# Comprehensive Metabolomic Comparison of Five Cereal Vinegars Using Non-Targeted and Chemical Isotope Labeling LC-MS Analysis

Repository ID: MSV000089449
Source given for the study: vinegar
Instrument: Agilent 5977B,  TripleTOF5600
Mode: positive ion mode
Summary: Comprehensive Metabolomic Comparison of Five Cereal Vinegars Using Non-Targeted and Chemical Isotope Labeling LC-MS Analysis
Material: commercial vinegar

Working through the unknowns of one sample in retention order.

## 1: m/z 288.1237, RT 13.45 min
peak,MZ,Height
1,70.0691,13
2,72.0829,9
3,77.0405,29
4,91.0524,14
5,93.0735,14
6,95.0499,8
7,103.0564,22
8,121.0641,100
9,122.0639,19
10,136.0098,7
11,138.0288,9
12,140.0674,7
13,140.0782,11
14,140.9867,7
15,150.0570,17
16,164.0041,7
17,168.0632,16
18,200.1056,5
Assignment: Ion formula probably C16H18NO4+. Some main peaks are unassigned, so the spectrum may be mixed.

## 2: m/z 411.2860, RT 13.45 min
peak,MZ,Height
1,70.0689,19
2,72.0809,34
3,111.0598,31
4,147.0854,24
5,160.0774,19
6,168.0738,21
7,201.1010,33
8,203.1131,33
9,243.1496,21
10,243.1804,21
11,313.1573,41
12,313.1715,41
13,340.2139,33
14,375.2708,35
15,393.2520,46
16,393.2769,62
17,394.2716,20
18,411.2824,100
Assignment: Precursor loses H2O to 393.2769. Small ions: 72.0809 C4H10N+. No formula scored well. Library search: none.

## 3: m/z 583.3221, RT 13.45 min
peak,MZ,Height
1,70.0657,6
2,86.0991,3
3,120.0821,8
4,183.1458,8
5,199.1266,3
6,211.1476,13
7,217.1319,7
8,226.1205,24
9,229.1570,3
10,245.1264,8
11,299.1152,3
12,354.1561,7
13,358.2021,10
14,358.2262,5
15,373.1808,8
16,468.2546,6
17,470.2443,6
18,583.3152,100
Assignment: Small ions: 120.0821 C8H10N+, 70.0657 C4H8N+. Possible markers: 120.0821 (phenylalanine immonium), 70.0657 (proline immonium). No formula scored well. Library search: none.

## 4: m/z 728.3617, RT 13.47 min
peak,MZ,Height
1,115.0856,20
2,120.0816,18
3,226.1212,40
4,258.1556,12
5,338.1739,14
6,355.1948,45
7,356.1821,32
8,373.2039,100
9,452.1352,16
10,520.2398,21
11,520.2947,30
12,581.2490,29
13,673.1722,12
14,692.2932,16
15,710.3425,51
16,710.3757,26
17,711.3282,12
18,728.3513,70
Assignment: Small ions: 120.0816 C8H10N+. Possible markers: 120.0816 (phenylalanine immonium). No formula scored well. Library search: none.

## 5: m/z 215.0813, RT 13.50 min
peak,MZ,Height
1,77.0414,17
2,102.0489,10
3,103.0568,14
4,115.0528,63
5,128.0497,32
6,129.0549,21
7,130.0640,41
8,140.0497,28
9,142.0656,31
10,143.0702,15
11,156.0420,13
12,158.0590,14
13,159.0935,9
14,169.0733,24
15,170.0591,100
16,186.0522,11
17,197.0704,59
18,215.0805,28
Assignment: Composition C12H11N2O2+; not identified further. This ion alone may not settle the call.

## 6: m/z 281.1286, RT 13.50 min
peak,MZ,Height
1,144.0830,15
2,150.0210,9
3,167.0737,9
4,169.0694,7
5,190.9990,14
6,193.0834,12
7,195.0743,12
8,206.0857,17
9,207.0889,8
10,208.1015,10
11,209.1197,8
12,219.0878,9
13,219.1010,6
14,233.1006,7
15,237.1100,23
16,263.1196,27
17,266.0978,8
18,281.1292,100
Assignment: C17H17N2O2+; most likely C17H16N2O2 as [M+H]+. No structure assigned.

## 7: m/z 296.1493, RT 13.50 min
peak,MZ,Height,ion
1,86.0976,97,C5H12N+
2,91.0500,21,
3,119.0484,30,C8H7O+ loss of C7H15NO4
4,120.0805,67,C8H10N+ loss of C7H12O5
5,132.1031,29,C6H14NO2+ loss of C9H8O3
6,147.0889,35,
7,149.0249,31,C8H5O3+ loss of C7H17NO2
8,162.0906,28,
9,170.0959,26,C12H12N+ loss of C3H10O5
10,174.0912,29,C11H12NO+ loss of C4H10O4
11,186.0999,20,
12,203.0752,21,
13,232.1700,44,
14,250.1441,100,C14H20NO3+ loss of CH2O2
15,278.1281,24,
16,278.1599,30,
17,278.1787,30,
18,296.1523,19,C15H22NO5+ precursor
Assignment: C15H22NO5+; most likely C15H21NO5 as [M+H]+. No structure assigned.

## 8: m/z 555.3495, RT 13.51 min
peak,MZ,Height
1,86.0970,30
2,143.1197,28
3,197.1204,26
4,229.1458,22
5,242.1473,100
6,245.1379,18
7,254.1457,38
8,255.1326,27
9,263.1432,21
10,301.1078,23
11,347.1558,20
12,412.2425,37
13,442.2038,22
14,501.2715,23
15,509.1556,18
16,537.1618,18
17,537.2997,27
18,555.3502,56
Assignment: Small ions: 86.0970 C5H12N+. Possible markers: 86.0970 (leucine or isoleucine immonium). No formula scored well. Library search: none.

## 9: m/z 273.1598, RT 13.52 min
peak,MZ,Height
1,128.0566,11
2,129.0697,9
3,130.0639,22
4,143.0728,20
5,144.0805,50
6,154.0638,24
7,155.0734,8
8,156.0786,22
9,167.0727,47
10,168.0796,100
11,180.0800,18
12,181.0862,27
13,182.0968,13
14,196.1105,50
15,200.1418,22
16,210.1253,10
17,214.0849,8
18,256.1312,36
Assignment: Ion formula probably C16H21N2O2+. This ion alone may not settle the call.

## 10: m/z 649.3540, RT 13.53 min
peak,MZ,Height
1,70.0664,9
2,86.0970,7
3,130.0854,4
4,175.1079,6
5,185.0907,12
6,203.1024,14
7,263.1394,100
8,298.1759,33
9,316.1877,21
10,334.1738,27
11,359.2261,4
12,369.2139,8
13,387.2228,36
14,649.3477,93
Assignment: Small ions: 86.0970 C5H12N+, 70.0664 C4H8N+. No formula scored well. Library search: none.

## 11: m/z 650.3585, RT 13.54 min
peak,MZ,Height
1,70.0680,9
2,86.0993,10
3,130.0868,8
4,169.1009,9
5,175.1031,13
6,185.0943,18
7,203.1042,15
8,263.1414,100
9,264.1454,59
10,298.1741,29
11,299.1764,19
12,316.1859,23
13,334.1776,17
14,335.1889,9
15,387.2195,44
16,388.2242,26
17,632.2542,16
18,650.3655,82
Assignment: C31H49N6O9+; most likely C31H48N6O9 as [M+H]+. No structure assigned. Class: Polypeptides. What was isolated is the M+1 isotope of that ion.

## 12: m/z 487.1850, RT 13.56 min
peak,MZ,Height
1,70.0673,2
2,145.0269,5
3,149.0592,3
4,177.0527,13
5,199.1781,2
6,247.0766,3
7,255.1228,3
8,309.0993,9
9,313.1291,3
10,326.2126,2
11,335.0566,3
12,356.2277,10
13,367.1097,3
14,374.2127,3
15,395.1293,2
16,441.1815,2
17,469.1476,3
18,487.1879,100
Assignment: Precursor loses CH2O2 to 441.1815. No formula scored well. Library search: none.

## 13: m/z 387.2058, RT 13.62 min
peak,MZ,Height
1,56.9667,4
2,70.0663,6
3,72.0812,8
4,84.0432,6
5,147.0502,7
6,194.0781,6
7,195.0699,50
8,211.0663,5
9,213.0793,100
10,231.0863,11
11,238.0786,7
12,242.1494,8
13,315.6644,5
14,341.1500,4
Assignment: Small ions: 72.0812 C4H10N+, 70.0663 C4H8N+. No formula scored well. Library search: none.

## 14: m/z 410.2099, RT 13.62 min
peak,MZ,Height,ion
1,86.0955,21,
2,104.0521,17,C4H10NS+
3,141.1021,21,C7H13N2O+
4,154.0857,22,C8H12NO2+
5,156.0783,12,
6,166.0873,12,C9H12NO2+
7,169.1376,17,
8,172.1134,52,C12H14N+
9,190.0849,10,
10,217.0678,19,C13H13OS+ loss of C7H19N3O3
11,217.1366,100,C10H21N2OS+ loss of C10H11NO3
12,219.0879,46,
13,245.1283,32,C14H17N2O2+ loss of C6H15NO2S
14,267.1728,19,
15,273.1632,12,C13H25N2O2S+ loss of C7H7NO2
16,279.1708,19,C15H23N2O3+ loss of C5H9NOS
17,392.2610,15,
18,410.2090,38,C20H32N3O4S+ precursor
Assignment: C20H32N3O4S+; most likely C20H31N3O4S as [M+H]+. No structure assigned.
Possible structures for C20H31N3O4S [M+H]+ (probability): Met-Leu-Phe acetate salt, CSCCC(N)C(=O)NC(CC(C)C)C(=O)NC(Cc1ccccc1)C(=O)O: 0.29 | Leu-Met-Phe, CSCCC(NC(=O)C(N)CC(C)C)C(=O)NC(Cc1ccccc1)C(=O)O: 0.20 | Ile-Met-Phe, CCC(C)C(N)C(=O)NC(CCSC)C(=O)NC(Cc1ccccc1)C(=O)O: 0.10 | Met-Ile-Phe, CCC(C)C(NC(=O)C(N)CCSC)C(=O)NC(Cc1ccccc1)C(=O)O: 0.08 | something else: 0.33

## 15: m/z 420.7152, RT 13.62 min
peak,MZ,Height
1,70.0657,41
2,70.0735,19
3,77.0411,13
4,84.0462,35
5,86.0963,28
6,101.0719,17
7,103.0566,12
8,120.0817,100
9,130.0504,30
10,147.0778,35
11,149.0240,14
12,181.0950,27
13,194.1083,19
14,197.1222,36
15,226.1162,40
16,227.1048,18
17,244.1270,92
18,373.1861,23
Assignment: Small ions: 130.0504 C5H8NO3+, 120.0817 C8H10N+, 101.0719 C4H9N2O+, 86.0963 C5H12N+, 70.0657 C4H8N+. Possible markers: 120.0817 (phenylalanine immonium), 86.0963 (leucine or isoleucine immonium), 70.0657 (proline immonium). No formula scored well. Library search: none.

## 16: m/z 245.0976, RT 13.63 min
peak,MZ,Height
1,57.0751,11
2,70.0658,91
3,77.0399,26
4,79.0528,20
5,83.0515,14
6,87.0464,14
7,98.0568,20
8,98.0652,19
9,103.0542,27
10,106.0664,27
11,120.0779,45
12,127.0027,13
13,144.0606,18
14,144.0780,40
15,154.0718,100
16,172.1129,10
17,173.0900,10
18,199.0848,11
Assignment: Small ions: 172.1129 C12H14N+, 106.0664 C7H8N+, 103.0542 C8H7+, 77.0399 C6H5+, 70.0658 C4H8N+. Possible markers: 70.0658 (proline immonium). No formula scored well. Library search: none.

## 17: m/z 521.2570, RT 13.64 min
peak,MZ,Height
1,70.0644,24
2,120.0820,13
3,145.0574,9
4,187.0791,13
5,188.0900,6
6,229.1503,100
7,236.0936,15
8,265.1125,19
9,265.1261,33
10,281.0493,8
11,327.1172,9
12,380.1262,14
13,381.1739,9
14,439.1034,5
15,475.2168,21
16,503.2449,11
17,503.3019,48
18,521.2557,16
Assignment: Precursor loses C2H6O to 475.2168. Small ions: 120.0820 C8H10N+, 70.0644 C4H8N+. Possible markers: 70.0644 (proline immonium). No formula scored well. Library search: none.

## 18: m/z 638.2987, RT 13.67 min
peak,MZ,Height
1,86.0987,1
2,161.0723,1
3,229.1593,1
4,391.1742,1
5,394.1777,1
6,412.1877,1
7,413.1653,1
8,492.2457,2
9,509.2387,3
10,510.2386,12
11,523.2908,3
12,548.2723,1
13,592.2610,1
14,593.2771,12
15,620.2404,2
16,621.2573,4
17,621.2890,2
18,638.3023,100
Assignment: Precursor loses CH3NO to 593.2771, C6H10O4 to 492.2457. No formula scored well. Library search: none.

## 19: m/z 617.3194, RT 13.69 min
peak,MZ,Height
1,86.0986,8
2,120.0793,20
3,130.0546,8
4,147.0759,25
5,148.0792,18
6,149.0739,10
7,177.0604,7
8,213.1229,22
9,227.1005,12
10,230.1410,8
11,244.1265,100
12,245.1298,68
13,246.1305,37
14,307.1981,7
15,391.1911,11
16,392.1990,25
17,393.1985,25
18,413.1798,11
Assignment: C30H43N6O8+; most likely C30H42N6O8 as [M+H]+. No structure assigned. What was isolated is the M+2 isotope of that ion.

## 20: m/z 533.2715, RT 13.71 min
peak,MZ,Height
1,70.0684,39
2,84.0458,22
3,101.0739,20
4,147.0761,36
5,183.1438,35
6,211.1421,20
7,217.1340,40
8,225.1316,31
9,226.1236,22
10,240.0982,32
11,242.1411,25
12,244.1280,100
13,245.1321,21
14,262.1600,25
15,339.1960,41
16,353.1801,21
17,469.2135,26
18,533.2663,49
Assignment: Small ions: 147.0761 C5H11N2O3+, 84.0458 C4H6NO+. Possible markers: 84.0458 (glutamate or glutamine fragment). No formula scored well. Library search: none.

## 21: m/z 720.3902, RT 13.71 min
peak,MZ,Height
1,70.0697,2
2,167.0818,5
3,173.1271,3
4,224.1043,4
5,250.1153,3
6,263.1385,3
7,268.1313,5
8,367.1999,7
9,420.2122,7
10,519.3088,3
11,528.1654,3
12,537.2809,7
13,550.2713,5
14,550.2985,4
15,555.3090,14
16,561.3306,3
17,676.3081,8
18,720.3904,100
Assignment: No formula scored well. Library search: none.

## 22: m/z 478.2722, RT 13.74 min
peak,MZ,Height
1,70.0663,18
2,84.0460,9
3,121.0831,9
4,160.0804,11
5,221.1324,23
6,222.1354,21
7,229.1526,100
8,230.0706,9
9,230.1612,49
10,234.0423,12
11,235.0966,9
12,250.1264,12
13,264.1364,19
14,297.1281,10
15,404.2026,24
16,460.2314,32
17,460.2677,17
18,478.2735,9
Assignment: Composition C24H37N4O6+; not identified further. What was isolated is the M+1 isotope of that ion.

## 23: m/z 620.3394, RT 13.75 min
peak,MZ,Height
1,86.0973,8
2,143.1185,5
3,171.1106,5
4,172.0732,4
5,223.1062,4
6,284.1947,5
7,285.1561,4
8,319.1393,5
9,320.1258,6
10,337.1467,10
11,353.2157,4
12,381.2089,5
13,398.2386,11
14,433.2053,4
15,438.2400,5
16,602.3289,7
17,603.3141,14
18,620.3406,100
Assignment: Precursor loses NH3 to 603.3141, H2O to 602.3289. Small ions: 86.0973 C5H12N+. Possible markers: 86.0973 (leucine or isoleucine immonium). No formula scored well. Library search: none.

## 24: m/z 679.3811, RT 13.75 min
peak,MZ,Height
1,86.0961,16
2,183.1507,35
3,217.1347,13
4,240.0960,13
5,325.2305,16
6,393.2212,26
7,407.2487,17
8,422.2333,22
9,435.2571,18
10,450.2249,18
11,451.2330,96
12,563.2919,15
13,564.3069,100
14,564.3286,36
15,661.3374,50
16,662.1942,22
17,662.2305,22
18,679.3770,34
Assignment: Small ions: 86.0961 C5H12N+. Possible markers: 86.0961 (leucine or isoleucine immonium). No formula scored well. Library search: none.

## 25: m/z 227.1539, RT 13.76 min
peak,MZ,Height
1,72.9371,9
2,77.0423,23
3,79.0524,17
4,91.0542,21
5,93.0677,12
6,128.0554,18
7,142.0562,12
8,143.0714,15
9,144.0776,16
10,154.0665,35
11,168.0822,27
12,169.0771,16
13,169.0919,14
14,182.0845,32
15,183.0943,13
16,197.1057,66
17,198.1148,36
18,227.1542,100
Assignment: C15H19N2+; most likely C15H18N2 as [M+H]+. No structure assigned.
